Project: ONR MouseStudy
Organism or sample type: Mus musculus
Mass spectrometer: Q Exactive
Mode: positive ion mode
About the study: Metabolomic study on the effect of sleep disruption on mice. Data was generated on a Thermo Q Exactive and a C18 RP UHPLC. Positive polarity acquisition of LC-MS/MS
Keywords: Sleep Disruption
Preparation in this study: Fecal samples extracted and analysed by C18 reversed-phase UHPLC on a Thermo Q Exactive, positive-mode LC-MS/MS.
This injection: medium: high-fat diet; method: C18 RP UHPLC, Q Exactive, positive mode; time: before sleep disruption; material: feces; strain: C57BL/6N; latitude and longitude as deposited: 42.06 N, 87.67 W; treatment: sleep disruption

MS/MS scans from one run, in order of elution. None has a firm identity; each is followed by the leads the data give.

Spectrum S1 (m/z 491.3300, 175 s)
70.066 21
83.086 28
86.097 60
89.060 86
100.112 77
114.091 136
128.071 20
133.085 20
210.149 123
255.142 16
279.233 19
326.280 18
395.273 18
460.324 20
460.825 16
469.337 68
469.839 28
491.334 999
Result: Tentatively CC1=C2CC3C(CCC4CC(NS(C)(=O)=O)CCC43C)C2CCC12OC1CC(C)CNC1C2C (C28H46N2O3S, [M+H]+). (p = 0.57).
Peak formulas, by exact mass: 70.066 C4H8N+; 83.086 C6H11+; 86.097 C5H12N+; 100.112 C6H14N+; 114.091 C6H12NO+; 128.071 C6H10NO2+; 210.149 C12H20NO2+; 255.142 C14H23O2S+; 279.233 C18H31O2+; 395.273 C22H39N2O2S+ (C6H8O lost); 491.334 C28H47N2O3S+ (precursor)
Ranked candidates for C28H46N2O3S [M+H]+: CC1=C2CC3C(CCC4CC(NS(C)(=O)=O)CCC43C)C2CCC12OC1CC(C)CNC1C2C, p=0.57; not listed, p=0.43

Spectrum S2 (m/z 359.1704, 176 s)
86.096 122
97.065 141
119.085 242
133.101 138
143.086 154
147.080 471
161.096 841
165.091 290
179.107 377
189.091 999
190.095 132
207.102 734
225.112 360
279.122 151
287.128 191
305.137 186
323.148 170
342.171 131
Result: Mass differences fit 2 H2O to 323.148, C6H12O6 to 179.107. Fragments with one fitting formula: 143.086 C11H11+, 133.101 C10H13+, 119.085 C9H11+, 97.065 C6H9O+, 86.096 C5H12N+. Ranked ion formulas (unconfirmed): C18H23N4O4+ 0.30. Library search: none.

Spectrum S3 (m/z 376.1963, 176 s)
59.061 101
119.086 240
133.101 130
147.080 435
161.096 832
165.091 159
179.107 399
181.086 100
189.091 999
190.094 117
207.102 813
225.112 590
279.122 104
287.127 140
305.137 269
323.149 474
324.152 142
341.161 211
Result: Tentative composition C17H30NO8+. (p = 0.69).
Peak formulas, by exact mass: 119.086 C9H11+; 133.101 C10H13+; 147.080 C10H11O+; 161.096 C11H13O+; 165.091 C10H13O2+; 179.107 C11H15O2+; 181.086 C10H13O3+; 189.091 C12H13O2+; 225.112 C12H17O4+; 279.122 C15H19O5+ (C2H11NO3 lost); 287.127 C17H19O4+ (H11NO4 lost); 305.137 C17H21O5+ (H9NO3 lost); 323.149 C17H23O6+ (2 H2O + NH3 lost); 341.161 C17H25O7+ (H2O + NH3 lost)

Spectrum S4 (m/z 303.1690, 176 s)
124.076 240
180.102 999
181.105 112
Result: Tentative composition C17H23N2O3+. (p = 0.53).
Peak formulas, by exact mass: 124.076 C7H10NO+; 180.102 C10H14NO2+

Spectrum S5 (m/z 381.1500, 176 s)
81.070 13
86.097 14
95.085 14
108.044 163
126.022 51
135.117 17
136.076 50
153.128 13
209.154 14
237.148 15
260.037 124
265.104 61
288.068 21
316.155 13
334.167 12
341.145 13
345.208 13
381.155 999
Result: Fragments with one fitting formula: 153.128 C10H17O+, 136.076 C8H10NO+, 135.117 C10H15+, 95.085 C7H11+, 86.097 C5H12N+, 81.070 C6H9+. No formula scored well. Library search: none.

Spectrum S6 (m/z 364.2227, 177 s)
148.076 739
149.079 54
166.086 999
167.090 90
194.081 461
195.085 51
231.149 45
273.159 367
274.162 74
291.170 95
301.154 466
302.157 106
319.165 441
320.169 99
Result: Mass differences fit C2H7N to 319.165, C3H9NO2 to 273.159. Ranked ion formulas (unconfirmed): C19H30N3O4+ 0.48. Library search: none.

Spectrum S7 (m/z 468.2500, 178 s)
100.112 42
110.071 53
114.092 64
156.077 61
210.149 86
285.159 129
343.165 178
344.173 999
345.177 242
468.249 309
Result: Fragments with one fitting formula: 114.092 C6H12NO+, 110.071 C5H8N3+. No formula scored well. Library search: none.

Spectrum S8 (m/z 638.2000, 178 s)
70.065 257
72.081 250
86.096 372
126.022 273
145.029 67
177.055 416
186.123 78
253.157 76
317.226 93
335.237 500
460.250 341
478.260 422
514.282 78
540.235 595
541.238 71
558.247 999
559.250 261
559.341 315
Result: Fragments with one fitting formula: 86.096 C5H12N+, 72.081 C4H10N+, 70.065 C4H8N+. No formula scored well. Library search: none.

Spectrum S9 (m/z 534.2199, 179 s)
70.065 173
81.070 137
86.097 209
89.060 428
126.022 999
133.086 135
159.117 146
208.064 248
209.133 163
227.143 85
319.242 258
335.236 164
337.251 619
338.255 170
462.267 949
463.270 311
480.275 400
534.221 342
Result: Fragments with one fitting formula: 159.117 C12H15+, 133.086 C6H13O3+, 89.060 C4H9O2+, 86.097 C5H12N+, 81.070 C6H9+, 70.065 C4H8N+. No formula scored well. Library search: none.

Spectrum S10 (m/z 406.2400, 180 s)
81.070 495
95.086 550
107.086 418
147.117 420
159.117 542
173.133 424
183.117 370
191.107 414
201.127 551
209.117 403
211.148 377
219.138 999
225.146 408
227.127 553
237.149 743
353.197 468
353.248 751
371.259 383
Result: Fragments with one fitting formula: 173.133 C13H17+, 159.117 C12H15+, 147.117 C11H15+, 107.086 C8H11+, 95.086 C7H11+, 81.070 C6H9+. No formula scored well. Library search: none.

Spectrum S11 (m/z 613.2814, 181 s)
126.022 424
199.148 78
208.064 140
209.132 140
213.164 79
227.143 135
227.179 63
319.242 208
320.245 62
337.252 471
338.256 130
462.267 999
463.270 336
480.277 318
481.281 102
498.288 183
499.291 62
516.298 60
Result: Tentatively 3-Sulfocholyltaurine, CC(CCC(=O)NCCS(=O)(=O)O)C1CCC2C3C(O)CC4CC(OS(=O)(=O)O)CCC4(C)C3CC(O)C12C or a related isomer (C26H45NO10S2, [M+NH4]+). Class: Steroids and steroid derivatives. (p = 0.52).
Peak formulas, by exact mass: 126.022 C2H8NO3S+; 199.148 C15H19+; 208.064 C7H14NO4S+; 213.164 C16H21+; 227.143 C16H19O+; 227.179 C17H23+; 516.298 C26H46NO7S+ (H3NO3S lost)
Ranked candidates for C26H45NO10S2 [M+NH4]+: 3-Sulfocholyltaurine, CC(CCC(=O)NCCS(=O)(=O)O)C1CCC2C3C(O)CC4CC(OS(=O)(=O)O)CCC4(C)C3CC(O)C12C, p=0.28; CC(CCC(=O)NCCS(=O)(=O)O)C1CCC2C3C(OS(=O)(=O)O)CC4CC(O)CCC4(C)C3CC(O)C12C, p=0.14; CC(CCC(=O)NCCS(=O)(=O)O)C1CCC2C3C(O)CC4CC(O)CCC4(C)C3CC(OS(=O)(=O)O)C12C (in silico), p=0.03; not listed, p=0.55

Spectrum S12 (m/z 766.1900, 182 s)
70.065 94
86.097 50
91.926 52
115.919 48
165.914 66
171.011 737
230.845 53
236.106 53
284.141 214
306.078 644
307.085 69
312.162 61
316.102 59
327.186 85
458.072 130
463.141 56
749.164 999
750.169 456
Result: [M+NH4]+ of C37H36N2O9S3, probably Acid Blue 9, CCN(Cc1cccc(S(=O)(=O)O)c1)c1ccc(C(=C2C=CC(=[N+](CC)Cc3cccc(S(=O)(=O)[O-])c3)C=C2)c2ccccc2S(=O)(=O)O)cc1. Class: Benzene and substituted derivatives. (p = 0.73).
Peak formulas, by exact mass: 70.065 C4H8N+; 86.097 C5H12N+; 171.011 C7H7O3S+; 312.162 C16H26NO3S+; 327.186 C23H23N2+; 749.164 C37H37N2O9S3+ (NH3 lost)
Ranked candidates for C37H36N2O9S3 [M+NH4]+: Acid Blue 9, CCN(Cc1cccc(S(=O)(=O)O)c1)c1ccc(C(=C2C=CC(=[N+](CC)Cc3cccc(S(=O)(=O)[O-])c3)C=C2)c2ccccc2S(=O)(=O)O)cc1, p=0.73; CCN(Cc1ccccc1S(=O)(=O)O)c1ccc(C(=C2C=CC(=[N+](CC)Cc3ccccc3S(=O)(=O)O)C=C2)c2ccccc2S(=O)(=O)[O-])cc1, p=0.03; C.I. Acid Green 5, CCN(Cc1cccc(S(=O)(=O)O)c1)c1ccc(C(=C2C=CC(=[N+](CC)Cc3cccc(S(=O)(=O)[O-])c3)C=C2)c2ccc(S(=O)(=O)O)cc2)cc1, p=0.03; not listed, p=0.21

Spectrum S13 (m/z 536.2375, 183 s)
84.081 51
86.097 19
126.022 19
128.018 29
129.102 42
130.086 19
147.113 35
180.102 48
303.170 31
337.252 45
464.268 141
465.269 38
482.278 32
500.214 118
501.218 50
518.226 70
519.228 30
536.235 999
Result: Mass differences fit H2O to 518.226. Fragments with one fitting formula: 130.086 C6H12NO2+, 86.097 C5H12N+, 84.081 C5H10N+. No formula scored well. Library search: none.

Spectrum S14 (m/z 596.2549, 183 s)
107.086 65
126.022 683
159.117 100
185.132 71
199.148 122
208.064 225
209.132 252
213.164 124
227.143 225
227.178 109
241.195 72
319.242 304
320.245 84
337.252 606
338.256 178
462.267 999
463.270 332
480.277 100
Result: Tentatively 3-Sulfocholyltaurine, CC(CCC(=O)NCCS(=O)(=O)O)C1CCC2C3C(O)CC4CC(OS(=O)(=O)O)CCC4(C)C3CC(O)C12C or a related isomer (C26H45NO10S2, [M+H]+). Class: Steroids and steroid derivatives. (p = 0.52).
Peak formulas, by exact mass: 107.086 C8H11+; 126.022 C2H8NO3S+; 159.117 C12H15+; 185.132 C14H17+; 199.148 C15H19+; 208.064 C7H14NO4S+; 209.132 C16H17+; 213.164 C16H21+; 227.143 C16H19O+; 227.178 C17H23+; 241.195 C18H25+; 319.242 C24H31+; 337.252 C24H33O+
Ranked candidates for C26H45NO10S2 [M+H]+: 3-Sulfocholyltaurine, CC(CCC(=O)NCCS(=O)(=O)O)C1CCC2C3C(O)CC4CC(OS(=O)(=O)O)CCC4(C)C3CC(O)C12C, p=0.40; CC(CCC(=O)NCCS(=O)(=O)O)C1CCC2C3C(OS(=O)(=O)O)CC4CC(O)CCC4(C)C3CC(O)C12C, p=0.13; CC(CCC(=O)NCCS(=O)(=O)O)C1CCC2C3C(OS(=O)(=O)O)C(O)C4CC(O)CCC4(C)C3CCC12C, p=0.06; not listed, p=0.41

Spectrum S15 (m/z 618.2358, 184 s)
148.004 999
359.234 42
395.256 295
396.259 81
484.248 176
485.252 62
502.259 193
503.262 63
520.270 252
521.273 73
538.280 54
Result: Tentatively 3-Sulfocholyltaurine, CC(CCC(=O)NCCS(=O)(=O)O)C1CCC2C3C(O)CC4CC(OS(=O)(=O)O)CCC4(C)C3CC(O)C12C or a related isomer (C26H45NO10S2, [M+Na]+). Class: Steroids and steroid derivatives. (p = 0.52).
Peak formulas, by exact mass: 520.270 C26H43NNaO6S+ (H2O4S lost); 538.280 C26H45NNaO7S+ (SO3 lost)
Ranked candidates for C26H45NO10S2 [M+Na]+: 3-Sulfocholyltaurine, CC(CCC(=O)NCCS(=O)(=O)O)C1CCC2C3C(O)CC4CC(OS(=O)(=O)O)CCC4(C)C3CC(O)C12C, p=0.14; CC(CCC(=O)NCCS(=O)(=O)O)C1CCC2C3C(OS(=O)(=O)O)CC4CC(O)CCC4(C)C3CC(O)C12C, p=0.09; CC(CCC(=O)NCCS(=O)(=O)O)C1CCC2C3C(OS(=O)(=O)O)C(O)C4CC(O)CCC4(C)C3CCC12C, p=0.07; not listed, p=0.70

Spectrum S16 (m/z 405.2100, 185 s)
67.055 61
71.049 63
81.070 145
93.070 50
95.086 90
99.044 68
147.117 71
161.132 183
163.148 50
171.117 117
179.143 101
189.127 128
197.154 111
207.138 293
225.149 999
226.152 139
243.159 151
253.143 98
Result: Mass differences fit C6H10O5 to 243.159, C6H12O6 to 225.149. Ranked ion formulas (unconfirmed): C19H33O9+ 0.66; C23H33O4S+ 0.16. Top candidate: [M+H]+ of C19H32O9. If C19H33O9+: assigned ions: 253.143 C14H21O4+, 243.159 C13H23O4+, 225.149 C13H21O3+, 207.138 C13H19O2+, 197.154 C12H21O2+, 189.127 C13H17O+, 179.143 C12H19O+, 171.117 C13H15+, 163.148 C12H19+, 161.132 C12H17+, 147.117 C11H15+, 99.044 C5H7O2+, 95.086 C7H11+, 93.070 C7H9+, 81.070 C6H9+, 71.049 C4H7O+, 67.055 C5H7+. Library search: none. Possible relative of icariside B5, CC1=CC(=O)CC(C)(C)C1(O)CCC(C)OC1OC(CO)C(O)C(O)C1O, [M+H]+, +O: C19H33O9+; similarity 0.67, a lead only.

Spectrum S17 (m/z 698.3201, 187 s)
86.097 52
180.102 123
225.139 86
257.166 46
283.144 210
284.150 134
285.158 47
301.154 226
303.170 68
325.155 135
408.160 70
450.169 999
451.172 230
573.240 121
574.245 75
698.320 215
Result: Ion C35H48N5O8S+, likely [M+H]+ of C35H47N5O8S; structure open. Class: Tetrapyrroles and derivatives. (p = 0.85).
Peak formulas, by exact mass: 86.097 C5H12N+; 180.102 C10H14NO2+; 257.166 C16H21N2O+; 303.170 C17H23N2O3+; 408.160 C19H26N3O5S+; 450.169 C21H28N3O6S+; 698.320 C35H48N5O8S+ (precursor)

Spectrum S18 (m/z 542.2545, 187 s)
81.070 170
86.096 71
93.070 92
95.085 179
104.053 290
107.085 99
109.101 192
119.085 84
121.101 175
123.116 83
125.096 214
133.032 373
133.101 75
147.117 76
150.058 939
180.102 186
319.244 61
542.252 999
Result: Fragments with one fitting formula: 147.117 C11H15+, 133.101 C10H13+, 123.116 C9H15+, 121.101 C9H13+, 119.085 C9H11+, 109.101 C8H13+, 107.085 C8H11+, 95.085 C7H11+, 93.070 C7H9+, 86.096 C5H12N+, 81.070 C6H9+. Ranked ion formulas (unconfirmed): C30H40NO6S+ 0.08. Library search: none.

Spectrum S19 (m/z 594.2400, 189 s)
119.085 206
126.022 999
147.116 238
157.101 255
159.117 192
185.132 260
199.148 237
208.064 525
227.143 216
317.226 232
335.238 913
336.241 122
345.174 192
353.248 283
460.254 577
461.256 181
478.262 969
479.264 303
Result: Ion C26H44NO10S2+, likely [M+H]+ of C26H43NO10S2; structure open. Class: Steroids and steroid derivatives. (p = 0.72).
Peak formulas, by exact mass: 119.085 C9H11+; 126.022 C2H8NO3S+; 147.116 C11H15+; 157.101 C12H13+; 159.117 C12H15+; 185.132 C14H17+; 199.148 C15H19+; 208.064 C7H14NO4S+; 227.143 C16H19O+; 317.226 C24H29+; 335.238 C24H31O+; 353.248 C24H33O2+; 478.262 C22H40NO10+

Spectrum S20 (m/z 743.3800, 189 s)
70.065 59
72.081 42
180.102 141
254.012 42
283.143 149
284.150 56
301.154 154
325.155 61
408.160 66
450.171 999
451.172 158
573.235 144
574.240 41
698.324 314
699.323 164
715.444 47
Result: Mass differences fit C2H7N to 698.324. Fragments with one fitting formula: 70.065 C4H8N+. No formula scored well. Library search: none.

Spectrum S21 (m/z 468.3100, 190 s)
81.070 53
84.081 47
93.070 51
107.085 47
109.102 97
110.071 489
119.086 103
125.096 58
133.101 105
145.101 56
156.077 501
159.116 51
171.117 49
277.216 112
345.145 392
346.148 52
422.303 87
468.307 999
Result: Mass differences fit CH2O2 to 422.303. Fragments with one fitting formula: 171.117 C13H15+, 159.116 C12H15+, 145.101 C11H13+, 133.101 C10H13+, 119.086 C9H11+, 109.102 C8H13+, 107.085 C8H11+, 93.070 C7H9+, 84.081 C5H10N+, 81.070 C6H9+. No formula scored well. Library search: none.

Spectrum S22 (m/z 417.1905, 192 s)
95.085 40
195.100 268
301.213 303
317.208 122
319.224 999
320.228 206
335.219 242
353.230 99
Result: Tentative composition C18H34NaO7S+. (p = 0.66).
Peak formulas, by exact mass: 95.085 C7H11+; 195.100 C9H16NaO3+; 319.224 C18H32NaO3+ (H2O4S lost); 335.219 C18H32NaO4+ (H2O3S lost); 353.230 C18H34NaO5+ (O2S lost)
Ranked candidates for C18H34O7S [M+Na]+: 8-(3-octyloxiran-2-yl)-8-sulfooctaneperoxoic acid, CCCCCCCCC1OC1C(CCCCCCC(=O)OO)S(=O)(=O)O, p=0.08; 9-(3-heptyloxiran-2-yl)-9-sulfononaneperoxoic acid, CCCCCCCC1OC1C(CCCCCCCC(=O)OO)S(=O)(=O)O, p=0.07; 10-hydroxy-11-(3-pentyloxiran-2-yl)-9-sulfoundecanoic acid, CCCCCC1OC1CC(O)C(CCCCCCCC(=O)O)S(=O)(=O)O, p=0.06; not listed, p=0.79

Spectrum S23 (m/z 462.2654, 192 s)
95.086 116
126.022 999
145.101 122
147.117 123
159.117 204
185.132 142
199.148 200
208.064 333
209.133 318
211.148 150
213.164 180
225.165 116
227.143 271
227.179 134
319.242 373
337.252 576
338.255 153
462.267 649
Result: Tentative composition C26H40NO4S+. Possibly formed in the source. (p = 0.64).
Peak formulas, by exact mass: 95.086 C7H11+; 126.022 C2H8NO3S+; 145.101 C11H13+; 147.117 C11H15+; 159.117 C12H15+; 185.132 C14H17+; 199.148 C15H19+; 208.064 C7H14NO4S+; 209.133 C16H17+; 211.148 C16H19+; 213.164 C16H21+; 225.165 C17H21+; 227.143 C16H19O+; 227.179 C17H23+; 319.242 C24H31+; 337.252 C24H33O+; 462.267 C26H40NO4S+ (precursor)

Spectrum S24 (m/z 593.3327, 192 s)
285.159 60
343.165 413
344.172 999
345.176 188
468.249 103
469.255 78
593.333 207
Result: Ion C33H45N4O6+, likely [M+H]+ of C33H44N4O6; structure open. Class: Tetrapyrroles and derivatives. (p = 0.74).
Peak formulas, by exact mass: 285.159 C17H21N2O2+; 343.165 C19H23N2O4+; 344.172 C19H24N2O4+•; 468.249 C26H34N3O5+; 593.333 C33H45N4O6+ (precursor)
Ranked candidates for C33H44N4O6 [M+H]+: CCC1=C(C)C(Cc2[nH]c(C=C3N=C(CC4NC(=O)C(C)C4CC)C(C)=C3CCC(=O)O)c(CCC(=O)O)c2C)NC1=O (in silico), p=0.16; not listed, p=0.84

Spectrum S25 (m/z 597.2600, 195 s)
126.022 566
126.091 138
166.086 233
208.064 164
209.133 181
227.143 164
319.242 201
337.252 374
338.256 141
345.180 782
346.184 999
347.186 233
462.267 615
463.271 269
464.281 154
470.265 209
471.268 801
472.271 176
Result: No formula scored well. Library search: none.
